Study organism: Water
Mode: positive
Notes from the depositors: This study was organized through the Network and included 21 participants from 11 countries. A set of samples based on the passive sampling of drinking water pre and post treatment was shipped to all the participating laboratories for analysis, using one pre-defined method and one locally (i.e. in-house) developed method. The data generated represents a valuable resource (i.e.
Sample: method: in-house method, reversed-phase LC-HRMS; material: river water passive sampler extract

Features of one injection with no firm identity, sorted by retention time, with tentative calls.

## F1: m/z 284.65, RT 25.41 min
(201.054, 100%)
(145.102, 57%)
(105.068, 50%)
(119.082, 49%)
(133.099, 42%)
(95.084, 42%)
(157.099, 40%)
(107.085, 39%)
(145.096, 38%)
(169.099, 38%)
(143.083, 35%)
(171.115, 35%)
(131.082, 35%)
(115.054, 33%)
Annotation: No confident formula. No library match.

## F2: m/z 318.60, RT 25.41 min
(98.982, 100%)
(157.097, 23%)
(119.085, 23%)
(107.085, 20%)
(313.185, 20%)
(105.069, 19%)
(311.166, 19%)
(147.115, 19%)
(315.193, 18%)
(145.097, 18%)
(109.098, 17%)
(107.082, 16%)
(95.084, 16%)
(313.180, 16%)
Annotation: By mass alone: 107.082 C3H11N2O2+. No confident formula. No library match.

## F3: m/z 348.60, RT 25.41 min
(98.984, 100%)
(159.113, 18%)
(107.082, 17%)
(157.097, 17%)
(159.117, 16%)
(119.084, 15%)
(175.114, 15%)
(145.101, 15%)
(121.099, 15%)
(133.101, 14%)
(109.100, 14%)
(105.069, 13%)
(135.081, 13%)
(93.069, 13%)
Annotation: By mass alone: 135.081 C9H11O+, 107.082 C3H11N2O2+. No confident formula. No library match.

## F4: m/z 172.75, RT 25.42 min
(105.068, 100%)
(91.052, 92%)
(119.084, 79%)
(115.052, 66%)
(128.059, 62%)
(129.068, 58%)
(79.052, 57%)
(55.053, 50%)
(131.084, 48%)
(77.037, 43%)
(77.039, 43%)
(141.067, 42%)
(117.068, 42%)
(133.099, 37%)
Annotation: No confident formula. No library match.

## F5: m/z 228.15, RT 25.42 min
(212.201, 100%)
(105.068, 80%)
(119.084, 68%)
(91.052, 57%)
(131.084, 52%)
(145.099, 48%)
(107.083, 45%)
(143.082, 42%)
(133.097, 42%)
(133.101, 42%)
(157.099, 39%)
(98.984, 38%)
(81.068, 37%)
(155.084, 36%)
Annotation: No confident formula. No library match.

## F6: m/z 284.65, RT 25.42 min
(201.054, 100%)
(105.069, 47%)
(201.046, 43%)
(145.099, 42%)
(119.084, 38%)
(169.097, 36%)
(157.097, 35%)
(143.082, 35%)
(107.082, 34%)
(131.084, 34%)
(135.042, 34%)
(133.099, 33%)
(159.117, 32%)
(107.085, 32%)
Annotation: No confident formula. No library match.

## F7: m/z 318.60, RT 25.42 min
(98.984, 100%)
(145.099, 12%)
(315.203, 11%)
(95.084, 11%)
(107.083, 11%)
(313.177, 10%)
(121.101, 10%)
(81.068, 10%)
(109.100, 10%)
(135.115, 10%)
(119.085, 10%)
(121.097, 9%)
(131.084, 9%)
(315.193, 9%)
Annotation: No confident formula. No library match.

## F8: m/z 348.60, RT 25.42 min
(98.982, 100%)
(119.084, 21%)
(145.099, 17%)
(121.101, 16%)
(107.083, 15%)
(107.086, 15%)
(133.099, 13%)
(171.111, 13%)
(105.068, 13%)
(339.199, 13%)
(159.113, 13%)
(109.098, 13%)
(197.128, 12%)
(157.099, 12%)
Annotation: No confident formula. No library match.

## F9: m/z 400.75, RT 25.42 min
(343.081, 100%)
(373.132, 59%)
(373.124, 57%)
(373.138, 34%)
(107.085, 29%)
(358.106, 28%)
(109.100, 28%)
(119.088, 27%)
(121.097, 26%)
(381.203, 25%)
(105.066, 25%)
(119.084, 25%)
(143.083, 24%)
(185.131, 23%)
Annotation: By mass alone: 121.097 C4H13N2O2+, 105.066 C3H9N2O2+. No confident formula. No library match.

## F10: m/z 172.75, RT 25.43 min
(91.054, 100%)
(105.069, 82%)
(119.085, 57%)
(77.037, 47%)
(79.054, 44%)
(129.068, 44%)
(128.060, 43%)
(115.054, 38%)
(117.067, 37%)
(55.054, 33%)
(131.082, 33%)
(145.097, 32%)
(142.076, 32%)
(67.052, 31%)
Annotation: No confident formula. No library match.

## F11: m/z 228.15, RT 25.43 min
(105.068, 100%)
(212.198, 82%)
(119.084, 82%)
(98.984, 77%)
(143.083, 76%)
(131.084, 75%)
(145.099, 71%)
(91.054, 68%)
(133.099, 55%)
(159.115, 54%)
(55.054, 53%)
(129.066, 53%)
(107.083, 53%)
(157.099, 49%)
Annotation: By mass alone: 55.054 C4H7+. No confident formula. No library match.

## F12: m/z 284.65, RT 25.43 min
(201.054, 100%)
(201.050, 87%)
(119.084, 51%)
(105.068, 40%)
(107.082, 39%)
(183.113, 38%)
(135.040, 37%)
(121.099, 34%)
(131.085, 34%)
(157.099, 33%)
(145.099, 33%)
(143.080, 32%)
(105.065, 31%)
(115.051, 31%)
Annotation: No confident formula. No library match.

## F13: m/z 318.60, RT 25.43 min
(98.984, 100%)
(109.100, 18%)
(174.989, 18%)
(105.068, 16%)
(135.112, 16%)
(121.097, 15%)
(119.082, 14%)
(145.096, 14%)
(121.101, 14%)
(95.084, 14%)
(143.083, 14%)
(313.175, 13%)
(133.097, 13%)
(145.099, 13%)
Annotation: No confident formula. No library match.

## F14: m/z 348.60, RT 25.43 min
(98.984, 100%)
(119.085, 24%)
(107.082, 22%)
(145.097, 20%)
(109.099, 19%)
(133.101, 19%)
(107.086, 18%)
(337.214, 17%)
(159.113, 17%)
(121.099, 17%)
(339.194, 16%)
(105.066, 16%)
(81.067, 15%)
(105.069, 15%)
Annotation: By mass alone: 119.085 C9H11+, 107.082 C3H11N2O2+, 105.066 C3H9N2O2+. No confident formula. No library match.

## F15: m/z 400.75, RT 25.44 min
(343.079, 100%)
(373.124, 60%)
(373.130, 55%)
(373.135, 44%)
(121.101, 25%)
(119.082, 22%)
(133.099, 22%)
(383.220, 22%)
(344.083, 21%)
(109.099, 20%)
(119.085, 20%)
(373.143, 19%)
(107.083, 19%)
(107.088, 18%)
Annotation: By mass alone: 119.085 C9H11+. No confident formula. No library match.

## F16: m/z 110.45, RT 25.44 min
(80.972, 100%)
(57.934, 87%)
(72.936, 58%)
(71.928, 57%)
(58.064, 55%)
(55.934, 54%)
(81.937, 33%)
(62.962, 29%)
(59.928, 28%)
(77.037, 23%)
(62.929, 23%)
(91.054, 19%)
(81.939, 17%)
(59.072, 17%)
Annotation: No confident formula. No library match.

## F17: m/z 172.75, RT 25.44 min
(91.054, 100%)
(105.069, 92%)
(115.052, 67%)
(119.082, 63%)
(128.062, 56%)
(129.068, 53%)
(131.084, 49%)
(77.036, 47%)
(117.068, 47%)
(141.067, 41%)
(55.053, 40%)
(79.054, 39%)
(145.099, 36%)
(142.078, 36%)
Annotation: No confident formula. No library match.

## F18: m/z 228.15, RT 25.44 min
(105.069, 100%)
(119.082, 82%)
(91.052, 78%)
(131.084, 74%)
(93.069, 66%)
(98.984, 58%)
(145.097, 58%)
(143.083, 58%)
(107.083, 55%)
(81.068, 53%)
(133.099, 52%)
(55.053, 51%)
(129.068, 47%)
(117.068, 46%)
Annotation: No confident formula. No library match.

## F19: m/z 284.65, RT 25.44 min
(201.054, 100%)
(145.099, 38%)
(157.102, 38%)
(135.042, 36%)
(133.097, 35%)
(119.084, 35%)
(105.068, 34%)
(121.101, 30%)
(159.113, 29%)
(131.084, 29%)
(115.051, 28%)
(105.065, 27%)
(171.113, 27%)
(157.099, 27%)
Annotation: No confident formula. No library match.

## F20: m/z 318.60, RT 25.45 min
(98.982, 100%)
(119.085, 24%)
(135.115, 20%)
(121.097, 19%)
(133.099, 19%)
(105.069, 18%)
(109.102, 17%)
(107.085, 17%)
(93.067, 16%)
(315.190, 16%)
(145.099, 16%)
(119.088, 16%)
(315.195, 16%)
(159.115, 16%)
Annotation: No confident formula. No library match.

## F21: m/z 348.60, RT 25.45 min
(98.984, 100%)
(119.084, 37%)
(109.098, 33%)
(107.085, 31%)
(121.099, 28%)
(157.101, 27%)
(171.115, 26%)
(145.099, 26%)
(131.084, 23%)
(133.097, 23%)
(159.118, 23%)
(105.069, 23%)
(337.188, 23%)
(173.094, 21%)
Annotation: No confident formula. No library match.

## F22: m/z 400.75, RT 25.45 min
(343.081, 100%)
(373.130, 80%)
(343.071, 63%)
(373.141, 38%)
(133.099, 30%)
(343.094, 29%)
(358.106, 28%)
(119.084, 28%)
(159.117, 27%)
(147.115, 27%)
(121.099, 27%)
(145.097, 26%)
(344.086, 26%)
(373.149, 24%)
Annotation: By mass alone: 159.117 C12H15+. No confident formula. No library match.

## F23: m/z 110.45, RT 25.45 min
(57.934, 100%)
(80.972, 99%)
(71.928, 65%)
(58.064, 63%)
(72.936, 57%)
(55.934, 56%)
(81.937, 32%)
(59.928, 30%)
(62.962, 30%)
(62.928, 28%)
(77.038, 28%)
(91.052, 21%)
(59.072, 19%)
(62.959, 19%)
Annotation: No confident formula. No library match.

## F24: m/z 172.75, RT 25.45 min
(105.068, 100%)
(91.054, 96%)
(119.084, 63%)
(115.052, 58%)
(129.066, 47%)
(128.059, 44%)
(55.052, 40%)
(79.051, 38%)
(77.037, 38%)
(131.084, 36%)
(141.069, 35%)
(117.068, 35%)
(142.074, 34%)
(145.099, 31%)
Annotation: No confident formula. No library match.

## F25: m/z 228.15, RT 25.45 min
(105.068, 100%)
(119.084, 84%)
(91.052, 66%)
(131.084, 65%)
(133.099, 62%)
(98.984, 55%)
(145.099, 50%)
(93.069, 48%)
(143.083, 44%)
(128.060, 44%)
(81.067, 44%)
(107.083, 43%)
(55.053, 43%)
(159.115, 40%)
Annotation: No confident formula. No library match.

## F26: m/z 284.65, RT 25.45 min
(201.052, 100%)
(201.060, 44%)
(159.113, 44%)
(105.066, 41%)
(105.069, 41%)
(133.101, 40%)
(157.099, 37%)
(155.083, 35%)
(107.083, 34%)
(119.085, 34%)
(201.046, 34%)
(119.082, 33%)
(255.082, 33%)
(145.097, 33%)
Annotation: No confident formula. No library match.

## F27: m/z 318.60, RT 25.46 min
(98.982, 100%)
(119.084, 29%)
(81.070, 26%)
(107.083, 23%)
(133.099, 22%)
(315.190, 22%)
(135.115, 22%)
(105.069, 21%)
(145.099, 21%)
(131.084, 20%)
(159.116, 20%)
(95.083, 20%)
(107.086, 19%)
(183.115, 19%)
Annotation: By mass alone: 81.070 C6H9+. No confident formula. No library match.

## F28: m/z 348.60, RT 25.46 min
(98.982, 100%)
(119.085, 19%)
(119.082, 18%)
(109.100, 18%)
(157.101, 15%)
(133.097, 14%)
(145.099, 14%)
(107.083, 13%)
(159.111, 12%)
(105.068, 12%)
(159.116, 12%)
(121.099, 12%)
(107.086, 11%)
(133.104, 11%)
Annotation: By mass alone: 119.082 C4H11N2O2+. No confident formula. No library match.

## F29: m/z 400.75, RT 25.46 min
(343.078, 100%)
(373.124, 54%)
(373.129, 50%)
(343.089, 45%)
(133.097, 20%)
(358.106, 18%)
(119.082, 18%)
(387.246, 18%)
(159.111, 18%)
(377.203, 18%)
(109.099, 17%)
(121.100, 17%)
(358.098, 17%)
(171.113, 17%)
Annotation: By mass alone: 171.113 C8H15N2O2+, 119.082 C4H11N2O2+. No confident formula. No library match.
